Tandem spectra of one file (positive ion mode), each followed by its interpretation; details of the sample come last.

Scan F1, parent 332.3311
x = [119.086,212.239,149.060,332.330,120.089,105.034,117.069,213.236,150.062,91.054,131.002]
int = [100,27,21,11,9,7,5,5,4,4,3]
ion = ["C9H11+","","","precursor","","","","","","",""]
Best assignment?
[M]+ of C23H42N; a weak lead is dodecyl-[(4-ethylphenyl)methyl]-dimethylazanium, CCCCCCCCCCCC[N+](C)(C)Cc1ccc(CC)cc1 or something close to it. Class: Benzene and substituted derivatives. This scan alone may not settle the call. Estimated probability 0.65. Observed at 7.3 min.
Possible structures for C23H42N [M]+ (probability): dodecyl-[(4-ethylphenyl)methyl]-dimethylazanium, CCCCCCCCCCCC[N+](C)(C)Cc1ccc(CC)cc1, p=0.65; not listed, p=0.35

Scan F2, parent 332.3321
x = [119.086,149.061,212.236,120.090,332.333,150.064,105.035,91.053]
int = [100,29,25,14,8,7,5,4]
ion = ["C9H11+","","","","precursor","","",""]
What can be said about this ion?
[M]+ of C23H42N; a weak lead is dodecyl-[(4-ethylphenyl)methyl]-dimethylazanium, CCCCCCCCCCCC[N+](C)(C)Cc1ccc(CC)cc1 or something close to it. Class: Benzene and substituted derivatives. This scan alone may not settle the call. Estimated probability 0.65. Observed at 7.4 min.
Possible structures for C23H42N [M]+ (probability): dodecyl-[(4-ethylphenyl)methyl]-dimethylazanium, CCCCCCCCCCCC[N+](C)(C)Cc1ccc(CC)cc1, p=0.65; not listed, p=0.35

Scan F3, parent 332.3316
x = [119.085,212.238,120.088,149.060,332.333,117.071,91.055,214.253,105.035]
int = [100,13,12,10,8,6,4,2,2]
ion = ["C9H11+","C14H30N+","","","precursor","C9H9+","C7H7+","",""]
Which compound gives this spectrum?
[M]+ of C23H42N; probably dodecyl-[(4-ethylphenyl)methyl]-dimethylazanium, CCCCCCCCCCCC[N+](C)(C)Cc1ccc(CC)cc1 or a near isomer. Class: Benzene and substituted derivatives. Estimated probability 0.72. Observed at 7.5 min.
Possible structures for C23H42N [M]+ (probability): dodecyl-[(4-ethylphenyl)methyl]-dimethylazanium, CCCCCCCCCCCC[N+](C)(C)Cc1ccc(CC)cc1, p=0.72; not listed, p=0.28

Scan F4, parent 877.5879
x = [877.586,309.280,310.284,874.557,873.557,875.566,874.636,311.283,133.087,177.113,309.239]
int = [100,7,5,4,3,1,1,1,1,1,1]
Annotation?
Ion formula probably C44H86NaO15+. This ion alone may not settle the call. Observed at 8.9 min.

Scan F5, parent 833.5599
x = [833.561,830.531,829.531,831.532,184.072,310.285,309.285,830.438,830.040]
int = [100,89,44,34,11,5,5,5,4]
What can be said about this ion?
Ion formula probably C42H82NaO14+. This ion alone may not settle the call. Observed at 8.9 min.

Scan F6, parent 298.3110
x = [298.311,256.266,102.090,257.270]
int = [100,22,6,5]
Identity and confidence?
Composition C19H40NO+; not identified further. This scan alone may not settle the call. Observed at 9.3 min.

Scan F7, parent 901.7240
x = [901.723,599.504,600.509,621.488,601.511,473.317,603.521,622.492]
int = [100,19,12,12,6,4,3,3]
ion = ["precursor","C39H67O4+","","","","","",""]
What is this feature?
Ion formula probably C57H98NaO6+. Observed at 9.8 min.

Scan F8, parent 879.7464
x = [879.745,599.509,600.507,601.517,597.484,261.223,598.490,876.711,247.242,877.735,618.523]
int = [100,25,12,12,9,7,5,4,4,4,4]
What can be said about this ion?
Ion formula probably C57H99O6+. Observed at 10.1 min.

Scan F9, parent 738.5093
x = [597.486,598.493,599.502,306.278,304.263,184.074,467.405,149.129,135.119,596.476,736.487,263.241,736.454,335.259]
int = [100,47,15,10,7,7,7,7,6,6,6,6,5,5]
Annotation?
Composition C41H73NO8P+; not identified further. Observed at 10.2 min.

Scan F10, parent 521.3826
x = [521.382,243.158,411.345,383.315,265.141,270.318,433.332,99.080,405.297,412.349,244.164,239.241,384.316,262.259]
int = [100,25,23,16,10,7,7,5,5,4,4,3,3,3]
ion = ["precursor","C11H24NaO4+","C23H48NaO4+","C23H43O4+","C13H22NaO4+","","C27H45O4+ loss of C2H9NaO2","C6H11O+","C23H42NaO4+","","","","",""]
What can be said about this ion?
Ion formula probably C29H54NaO6+. Observed at 10.9 min.

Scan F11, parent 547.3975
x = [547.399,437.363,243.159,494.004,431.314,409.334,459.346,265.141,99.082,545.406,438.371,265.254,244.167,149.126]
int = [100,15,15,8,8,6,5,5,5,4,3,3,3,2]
ion = ["precursor","C27H49O4+","C13H23O4+","","C25H44NaO4+","","","C13H22NaO4+","","","","C18H33O+","",""]
Annotation?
Ion formula probably C31H56NaO6+. Observed at 10.9 min.

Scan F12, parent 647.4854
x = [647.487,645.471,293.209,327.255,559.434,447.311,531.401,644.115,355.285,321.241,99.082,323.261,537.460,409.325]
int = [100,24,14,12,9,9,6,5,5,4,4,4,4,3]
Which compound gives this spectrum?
Ion formula probably C37H68NaO7+. This scan alone may not settle the call. Observed at 11.1 min.

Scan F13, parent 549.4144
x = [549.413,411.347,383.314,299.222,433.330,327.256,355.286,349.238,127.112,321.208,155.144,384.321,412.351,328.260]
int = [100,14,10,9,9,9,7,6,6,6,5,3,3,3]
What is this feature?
Ion formula probably C31H58NaO6+. Observed at 11.2 min.

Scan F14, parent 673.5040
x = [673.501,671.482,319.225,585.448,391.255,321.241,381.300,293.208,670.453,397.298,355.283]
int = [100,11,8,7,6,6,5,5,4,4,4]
ion = ["precursor","","C18H32NaO3+","C35H62NaO5+ loss of C4H8O2","","C18H34NaO3+","C23H41O4+","C16H30NaO3+","","","C19H40NaO4+"]
Identity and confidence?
Ion formula probably C39H70NaO7+. This scan alone may not settle the call. Estimated probability 0.70. Observed at 11.2 min.

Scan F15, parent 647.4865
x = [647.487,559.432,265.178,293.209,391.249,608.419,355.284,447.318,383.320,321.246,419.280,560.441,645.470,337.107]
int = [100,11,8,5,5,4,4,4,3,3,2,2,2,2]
ion = ["precursor","C33H60NaO5+ loss of C4H8O2","C14H26NaO3+","C16H30NaO3+","","","C21H39O4+","","","","","","",""]
What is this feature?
Ion formula probably C37H68NaO7+. This scan alone may not settle the call. Estimated probability 0.75. Observed at 11.3 min.

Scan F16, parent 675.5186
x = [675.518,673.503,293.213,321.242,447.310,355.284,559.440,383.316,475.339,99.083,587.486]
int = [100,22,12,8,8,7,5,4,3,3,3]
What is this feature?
Ion formula probably C39H72NaO7+. This scan alone may not settle the call. Observed at 11.6 min.

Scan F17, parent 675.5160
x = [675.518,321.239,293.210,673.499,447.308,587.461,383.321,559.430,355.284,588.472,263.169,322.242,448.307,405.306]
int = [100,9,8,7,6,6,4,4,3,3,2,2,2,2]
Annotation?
Composition C39H72NaO7+; not identified further. Observed at 11.6 min.

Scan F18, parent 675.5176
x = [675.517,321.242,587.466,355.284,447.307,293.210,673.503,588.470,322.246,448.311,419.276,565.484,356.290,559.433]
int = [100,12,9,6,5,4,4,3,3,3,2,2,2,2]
ion = ["precursor","C20H33O3+","","C21H39O4+","","C16H30NaO3+","","","","","","C35H65O5+","","C33H60NaO5+"]
Identity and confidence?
Ion formula probably C39H72NaO7+. Observed at 11.6 min.

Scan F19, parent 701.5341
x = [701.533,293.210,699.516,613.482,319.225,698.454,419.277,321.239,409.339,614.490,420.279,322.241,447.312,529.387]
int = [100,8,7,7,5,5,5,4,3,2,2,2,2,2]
ion = ["precursor","C16H30NaO3+","","","C18H32NaO3+","","C23H40NaO5+","","","","","","C27H43O5+","C31H54NaO5+"]
Annotation?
Ion formula probably C41H74NaO7+. Observed at 11.6 min.

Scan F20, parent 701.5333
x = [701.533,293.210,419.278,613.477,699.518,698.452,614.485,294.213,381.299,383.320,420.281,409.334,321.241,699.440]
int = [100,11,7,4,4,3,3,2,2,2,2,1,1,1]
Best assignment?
Ion formula probably C41H74NaO7+. This scan alone may not settle the call. Observed at 11.7 min.

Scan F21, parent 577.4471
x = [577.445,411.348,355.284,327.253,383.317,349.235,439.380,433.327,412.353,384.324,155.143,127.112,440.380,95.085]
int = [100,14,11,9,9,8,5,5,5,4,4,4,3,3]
ion = ["precursor","C25H47O4+","C21H39O4+","C19H35O4+","C23H43O4+","C19H34NaO4+","C27H51O4+","","","","C10H19O+","C8H15O+","","C7H11+"]
What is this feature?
Ion formula probably C33H62NaO6+. Observed at 11.7 min.

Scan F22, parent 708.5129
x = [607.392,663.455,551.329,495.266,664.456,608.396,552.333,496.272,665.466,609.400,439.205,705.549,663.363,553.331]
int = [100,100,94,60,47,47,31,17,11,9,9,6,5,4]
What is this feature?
Mass differences fit C2H7N to 663.455. Candidate ion formulas, none certain: C44H71NO4P+, score 0.13. Observed at 11.8 min.

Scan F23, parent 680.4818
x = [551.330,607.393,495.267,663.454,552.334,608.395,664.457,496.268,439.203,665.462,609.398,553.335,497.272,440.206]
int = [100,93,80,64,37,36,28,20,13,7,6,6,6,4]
ion = ["C34H48O4P+","C38H56O4P+ loss of C4H11N","C30H40O4P+","C42H64O4P+ loss of NH3","","","","","C26H32O4P+","","","","",""]
What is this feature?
Likely Tris(2,4-di-tert-butylphenyl)phosphate, CC(C)(C)c1ccc(OP(=O)(Oc2ccc(C(C)(C)C)cc2C(C)(C)C)Oc2ccc(C(C)(C)C)cc2C(C)(C)C)c(C(C)(C)C)c1 (C42H63O4P, [M+NH4]+). Class: Organic phosphoric acids and derivatives. Estimated probability 0.80. Observed at 11.8 min.
Possible structures for C42H63O4P [M+NH4]+ (probability): Tris(2,4-di-tert-butylphenyl)phosphate, CC(C)(C)c1ccc(OP(=O)(Oc2ccc(C(C)(C)C)cc2C(C)(C)C)Oc2ccc(C(C)(C)C)cc2C(C)(C)C)c(C(C)(C)C)c1, p=0.80; not listed, p=0.20

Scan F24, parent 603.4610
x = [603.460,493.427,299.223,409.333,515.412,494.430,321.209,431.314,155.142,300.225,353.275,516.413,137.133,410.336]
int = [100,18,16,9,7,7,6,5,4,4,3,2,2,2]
ion = ["precursor","C31H57O4+","C17H31O4+","","","","","C25H44NaO4+","","","","","C10H17+",""]
Best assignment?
Ion formula probably C35H64NaO6+. Observed at 11.9 min.

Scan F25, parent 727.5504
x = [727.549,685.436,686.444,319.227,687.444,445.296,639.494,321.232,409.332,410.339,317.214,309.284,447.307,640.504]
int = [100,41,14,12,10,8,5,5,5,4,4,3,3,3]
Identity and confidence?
Ion formula probably C43H76NaO7+. Observed at 11.9 min.

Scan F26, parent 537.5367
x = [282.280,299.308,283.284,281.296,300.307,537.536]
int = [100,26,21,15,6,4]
ion = ["C18H36NO+","","","C18H37N2+","","precursor"]
What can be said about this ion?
[M+H]+ of C34H68N2O2; a weak lead is N-[2-(hexadecanoylamino)ethyl]hexadecanamide, CCCCCCCCCCCCCCCC(=O)NCCNC(=O)CCCCCCCCCCCCCCC or something close to it. Class: Fatty Acyls. This scan alone may not settle the call. Estimated probability 0.58. Observed at 12.0 min.
Possible structures for C34H68N2O2 [M+H]+ (probability): N-[2-(hexadecanoylamino)ethyl]hexadecanamide, CCCCCCCCCCCCCCCC(=O)NCCNC(=O)CCCCCCCCCCCCCCC, p=0.58; not listed, p=0.42

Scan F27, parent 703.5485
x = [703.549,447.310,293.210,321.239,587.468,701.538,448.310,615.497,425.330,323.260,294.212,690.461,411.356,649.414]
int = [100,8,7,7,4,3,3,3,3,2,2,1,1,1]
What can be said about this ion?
Ion formula probably C41H76NaO7+. Observed at 12.2 min.

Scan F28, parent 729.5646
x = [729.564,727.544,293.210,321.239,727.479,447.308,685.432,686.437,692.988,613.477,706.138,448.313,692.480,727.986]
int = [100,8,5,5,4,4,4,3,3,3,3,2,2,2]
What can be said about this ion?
Ion formula probably C43H78NaO7+. This scan alone may not settle the call. Observed at 12.2 min.

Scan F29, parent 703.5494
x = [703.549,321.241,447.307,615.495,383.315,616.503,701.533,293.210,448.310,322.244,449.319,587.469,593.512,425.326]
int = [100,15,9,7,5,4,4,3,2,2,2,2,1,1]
ion = ["precursor","C18H34NaO3+","","C37H68NaO5+ loss of C4H8O2","C23H43O4+","","","C16H30NaO3+","","","","","C35H70NaO5+","C25H45O5+"]
Annotation?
Ion formula probably C41H76NaO7+. Observed at 12.2 min.

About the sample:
Source given for the study: food metagenome
Instrument: maXis
Sample: extract: ethanol-water (19:1); method: C18 reverse phase UHPLC, ESI positive, Bruker maXis impact HD; setting: solid material, frozen; material: Cheesecake
Dataset: GFOP - Food - Beverage - Data set 1
